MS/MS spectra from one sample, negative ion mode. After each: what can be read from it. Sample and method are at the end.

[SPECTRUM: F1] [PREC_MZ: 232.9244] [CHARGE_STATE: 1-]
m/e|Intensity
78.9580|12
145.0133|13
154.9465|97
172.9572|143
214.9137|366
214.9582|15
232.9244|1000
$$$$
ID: Likely inorganic or metal-containing ion. Confidence 0.80. It comes off at 673 s. CE 30.

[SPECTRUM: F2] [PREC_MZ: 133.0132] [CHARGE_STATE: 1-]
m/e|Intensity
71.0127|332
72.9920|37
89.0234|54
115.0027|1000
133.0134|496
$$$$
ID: Precursor loses H2O to 115.0027. Peaks explained: 115.0027 C4H3O4-, 89.0234 C3H5O3-, 71.0127 C3H3O2-. [M-H]- of C4H6O5; probably Malic acid, O=C(O)CC(O)C(=O)O or a near isomer. Confidence 0.82. It comes off at 673 s. CE 30.
Possible structures for C4H6O5 [M-H]- (probability): Malic acid, O=C(O)CC(O)C(=O)O, p=0.36 | 2,3-dihydroxy-4-oxobutanoic acid, O=CC(O)C(O)C(=O)O, p=0.09 | 2,4,4-trihydroxybut-3-enoic acid, O=C(O)C(O)C=C(O)O, p=0.08 | 3,4,4-trihydroxybut-2-enoic acid, O=C(O)C=C(O)C(O)O, p=0.04 | none of these, p=0.43

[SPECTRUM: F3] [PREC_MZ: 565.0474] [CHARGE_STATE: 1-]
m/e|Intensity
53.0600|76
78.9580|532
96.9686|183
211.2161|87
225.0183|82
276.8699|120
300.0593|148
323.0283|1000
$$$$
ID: Fragments: 323.0283 C7H17O10P2-, 96.9686 H2O4P-, 78.9580 O3P-. [M-H]- of C15H24N2O17P2; probably Uridine diphosphate glucose, O=c1nc(O)ccn1C1OC(COP(=O)(O)OP(=O)(O)OC2OC(CO)C(O)C(O)C2O)C(O)C1O or a near isomer. Confidence 0.72. It comes off at 673 s. CE 30.
Possible structures for C15H24N2O17P2 [M-H]- (probability): Uridine diphosphate glucose, O=c1nc(O)ccn1C1OC(COP(=O)(O)OP(=O)(O)OC2OC(CO)C(O)C(O)C2O)C(O)C1O, p=0.72 | O=c1ccn(C2OC(COP(=O)(O)OP(=O)(O)OC3OC(C(O)CO)C(O)C3O)C(O)C2O)c(=O)[nH]1, p=0.07 | O=CC(O)C(O)C(O)C(CO)OP(=O)(OCC1OC(n2ccc(=O)[nH]c2=O)C(O)C1O)OP(=O)(O)O, p=0.04 | none of these, p=0.17

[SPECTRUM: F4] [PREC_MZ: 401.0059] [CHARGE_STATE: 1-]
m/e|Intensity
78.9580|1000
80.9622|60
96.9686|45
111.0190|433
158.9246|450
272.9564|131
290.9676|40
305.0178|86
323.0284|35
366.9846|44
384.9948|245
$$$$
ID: Likely inorganic or metal-containing ion. Confidence 0.80. It comes off at 670 s. CE 30.

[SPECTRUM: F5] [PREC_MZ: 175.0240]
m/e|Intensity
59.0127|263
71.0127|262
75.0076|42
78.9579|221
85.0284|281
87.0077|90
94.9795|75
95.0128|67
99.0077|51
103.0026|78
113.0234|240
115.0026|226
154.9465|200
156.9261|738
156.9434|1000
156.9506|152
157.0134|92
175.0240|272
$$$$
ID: Peaks explained: 157.0134 C6H5O5-, 115.0026 C4H3O4-, 113.0234 C5H5O3-, 85.0284 C4H5O2-, 71.0127 C3H3O2-, 59.0127 C2H3O2-. Best ion formula, uncertain: C6H7O6-. The spectrum may be mixed. It comes off at 673 s. CE 30.

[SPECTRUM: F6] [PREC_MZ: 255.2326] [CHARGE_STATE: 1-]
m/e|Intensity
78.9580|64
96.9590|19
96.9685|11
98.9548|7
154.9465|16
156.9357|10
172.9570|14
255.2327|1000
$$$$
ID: Best ion formula, uncertain: C16H31O2-. It comes off at 673 s. CE 30.

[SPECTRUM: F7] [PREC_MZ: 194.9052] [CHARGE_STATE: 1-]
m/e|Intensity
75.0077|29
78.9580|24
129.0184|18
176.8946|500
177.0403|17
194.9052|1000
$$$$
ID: Likely inorganic or metal-containing ion. A better scan would help confirm this. Confidence 0.78. It comes off at 671 s. CE 30.

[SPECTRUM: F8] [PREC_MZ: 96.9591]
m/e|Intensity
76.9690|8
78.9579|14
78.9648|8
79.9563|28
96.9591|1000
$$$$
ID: Likely inorganic or metal-containing ion. Confidence 0.80. It comes off at 671 s. CE 30.

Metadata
Source: Mus musculus
MS platform: Thermo Q Exactive HF-X Orbitrap
Preparation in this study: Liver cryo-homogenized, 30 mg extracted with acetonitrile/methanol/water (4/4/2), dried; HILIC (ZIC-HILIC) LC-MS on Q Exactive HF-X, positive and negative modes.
Genotype: wild type
Method: HILIC negative mode
Treatment: fed (control)
Extract: acetonitrile/methanol/water 4/4/2
Material: Liver
Study: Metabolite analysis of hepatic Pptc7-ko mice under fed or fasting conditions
